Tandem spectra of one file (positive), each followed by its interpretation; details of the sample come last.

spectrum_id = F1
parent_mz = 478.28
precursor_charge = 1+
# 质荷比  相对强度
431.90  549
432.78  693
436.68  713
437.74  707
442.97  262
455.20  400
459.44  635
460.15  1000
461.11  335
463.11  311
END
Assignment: Best ion formula, uncertain: C26H40NO7+. The call may need more than this one scan. It comes off at 9.1 min. Energy setting: 35.

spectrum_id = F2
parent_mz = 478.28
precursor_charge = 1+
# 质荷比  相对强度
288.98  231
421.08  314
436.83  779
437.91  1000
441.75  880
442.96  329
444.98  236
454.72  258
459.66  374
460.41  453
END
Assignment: Best ion formula, uncertain: C26H40NO7+. The call may need more than this one scan. It comes off at 9.2 min. Energy setting: 35.

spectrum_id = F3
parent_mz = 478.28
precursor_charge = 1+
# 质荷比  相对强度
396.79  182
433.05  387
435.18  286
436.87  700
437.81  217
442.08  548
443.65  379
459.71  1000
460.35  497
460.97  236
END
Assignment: Best ion formula, uncertain: C26H40NO7+. The call may need more than this one scan. It comes off at 9.4 min. Energy setting: 35.

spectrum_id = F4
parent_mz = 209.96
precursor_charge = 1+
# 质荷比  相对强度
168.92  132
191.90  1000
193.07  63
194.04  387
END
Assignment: Likely inorganic or metal-containing ion. This scan alone may not settle the call. (p = 0.78). It comes off at 9.5 min. Energy setting: 35.

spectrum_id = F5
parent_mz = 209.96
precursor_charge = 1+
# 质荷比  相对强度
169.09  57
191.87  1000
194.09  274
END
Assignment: Likely inorganic or metal-containing ion. This scan alone may not settle the call. (p = 0.78). It comes off at 10.1 min. Energy setting: 35.

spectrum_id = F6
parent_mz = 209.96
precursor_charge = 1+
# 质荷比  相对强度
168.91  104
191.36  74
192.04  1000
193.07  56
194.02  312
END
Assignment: Likely inorganic or metal-containing ion. This scan alone may not settle the call. (p = 0.78). It comes off at 10.1 min. Energy setting: 35.

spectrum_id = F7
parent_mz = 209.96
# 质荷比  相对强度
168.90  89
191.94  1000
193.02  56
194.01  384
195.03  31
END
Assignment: Likely inorganic or metal-containing ion. This scan alone may not settle the call. (p = 0.78). It comes off at 10.2 min. Energy setting: 35.

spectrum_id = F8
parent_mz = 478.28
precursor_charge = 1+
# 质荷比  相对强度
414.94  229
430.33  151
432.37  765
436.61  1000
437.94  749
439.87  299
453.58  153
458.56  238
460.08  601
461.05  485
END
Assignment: Best ion formula, uncertain: C26H40NO7+. The call may need more than this one scan. It comes off at 10.3 min. Energy setting: 35.

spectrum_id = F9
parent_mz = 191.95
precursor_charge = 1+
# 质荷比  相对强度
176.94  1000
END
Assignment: Likely inorganic or metal-containing ion. This scan alone may not settle the call. (p = 0.78). It comes off at 10.9 min. Energy setting: 35.

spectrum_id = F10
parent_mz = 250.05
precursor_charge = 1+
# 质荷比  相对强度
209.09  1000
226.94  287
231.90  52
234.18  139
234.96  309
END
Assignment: Likely inorganic or metal-containing ion. This scan alone may not settle the call. (p = 0.78). It comes off at 10.9 min. Energy setting: 35.

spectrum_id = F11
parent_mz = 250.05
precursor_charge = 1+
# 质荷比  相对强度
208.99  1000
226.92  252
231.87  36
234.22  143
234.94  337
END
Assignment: Likely inorganic or metal-containing ion. This scan alone may not settle the call. (p = 0.78). It comes off at 11.1 min. Energy setting: 35.

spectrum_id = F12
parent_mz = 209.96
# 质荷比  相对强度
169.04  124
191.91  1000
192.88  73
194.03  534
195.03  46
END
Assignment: Likely inorganic or metal-containing ion. This scan alone may not settle the call. (p = 0.77). It comes off at 11.1 min. Energy setting: 35.

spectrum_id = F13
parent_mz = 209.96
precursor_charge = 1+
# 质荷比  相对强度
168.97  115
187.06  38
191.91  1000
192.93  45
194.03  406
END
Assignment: Likely inorganic or metal-containing ion. This scan alone may not settle the call. (p = 0.78). It comes off at 11.2 min. Energy setting: 35.

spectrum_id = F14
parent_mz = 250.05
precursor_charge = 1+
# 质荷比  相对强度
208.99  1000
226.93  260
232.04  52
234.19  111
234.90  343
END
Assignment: Likely inorganic or metal-containing ion. This scan alone may not settle the call. (p = 0.78). It comes off at 11.8 min. Energy setting: 35.

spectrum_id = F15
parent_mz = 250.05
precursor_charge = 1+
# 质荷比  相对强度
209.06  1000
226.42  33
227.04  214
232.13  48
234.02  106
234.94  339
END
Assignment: Likely inorganic or metal-containing ion. This scan alone may not settle the call. (p = 0.78). It comes off at 11.9 min. Energy setting: 35.

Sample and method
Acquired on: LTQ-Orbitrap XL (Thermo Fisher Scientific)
Sample: blank injection
Title: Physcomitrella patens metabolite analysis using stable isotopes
